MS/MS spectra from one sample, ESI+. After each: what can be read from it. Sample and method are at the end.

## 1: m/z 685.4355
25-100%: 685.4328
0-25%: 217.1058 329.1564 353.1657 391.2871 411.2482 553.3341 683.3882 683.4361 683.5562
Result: The ion is C42H63NaO4P+. Another ion of the same compound would help confirm this. tR 12.0 min.

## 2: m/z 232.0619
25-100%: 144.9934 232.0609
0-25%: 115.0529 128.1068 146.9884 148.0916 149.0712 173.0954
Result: Likely 3[N-Morpholino]propane sulfonic acid, O=S(=O)(O)CCCN1CCOCC1 (C7H15NO4S, [M+Na]+). A better scan would help confirm this. (p = 0.77). tR 12.6 min.
Peak formulas, by exact mass: 232.0609 = C7H15NNaO4S+ (precursor) | 144.9934 = C3H6NaO3S+ | 128.1068 = C7H14NO+ from *CCCN1CCOCC1
Chance of each structure for C7H15NO4S [M+Na]+: 0.77 3[N-Morpholino]propane sulfonic acid, O=S(=O)(O)CCCN1CCOCC1 | 0.23 other

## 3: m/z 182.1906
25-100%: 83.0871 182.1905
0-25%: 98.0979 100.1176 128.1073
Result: The ion is C12H24N+. tR 12.6 min.

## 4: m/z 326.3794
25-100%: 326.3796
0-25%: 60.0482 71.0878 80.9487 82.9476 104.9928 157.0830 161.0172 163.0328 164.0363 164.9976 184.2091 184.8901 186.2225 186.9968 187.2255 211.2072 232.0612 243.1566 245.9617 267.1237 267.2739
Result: Tentatively Didecyl-dimethylammonium, CCCCCCCCCC[N+](C)(C)CCCCCCCCCC or a related isomer (C22H48N, [M]+). (p = 0.63). tR 12.6 min.
Peak formulas, by exact mass: 326.3796 = C22H48N+ (precursor) | 186.2225 = C12H28N+
Chance of each structure for C22H48N [M]+: 0.37 Didecyl-dimethylammonium, CCCCCCCCCC[N+](C)(C)CCCCCCCCCC | 0.63 other

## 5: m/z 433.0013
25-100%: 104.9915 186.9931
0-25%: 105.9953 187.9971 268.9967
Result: Reads as salt cluster ion (C10H15O10Na6+). (p = 0.87). tR 12.7 min.

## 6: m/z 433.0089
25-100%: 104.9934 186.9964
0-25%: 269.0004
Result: Reads as salt cluster ion (C10H15O10Na6+). (p = 0.87). tR 12.7 min.

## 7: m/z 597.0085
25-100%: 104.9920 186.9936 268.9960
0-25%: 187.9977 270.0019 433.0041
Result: Reads as salt cluster ion (C14H21O14Na8+). (p = 0.85). tR 12.8 min.

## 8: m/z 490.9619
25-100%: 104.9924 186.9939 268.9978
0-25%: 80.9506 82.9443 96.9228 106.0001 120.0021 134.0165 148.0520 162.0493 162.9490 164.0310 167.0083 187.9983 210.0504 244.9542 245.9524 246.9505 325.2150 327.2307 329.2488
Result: Reads as salt cluster ion (C10H15O10ClNa7+). (p = 0.60). tR 12.8 min.

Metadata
Sample origin: Pseudomonas aeruginosa
Instrument: impact
Study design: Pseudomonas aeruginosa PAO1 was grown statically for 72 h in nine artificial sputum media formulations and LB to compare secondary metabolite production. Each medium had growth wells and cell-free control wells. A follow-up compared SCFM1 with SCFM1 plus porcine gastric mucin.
Sample metadata: strain: PAO1; time: 72 h; medium: SCFM3 artificial sputum medium; porcine gastric mucin % w/v: 0.5; setting: static 24-well plate, 37 C
Title: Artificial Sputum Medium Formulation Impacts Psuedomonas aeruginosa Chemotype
Tags: artificial sputum medium, ASM, Biofilm
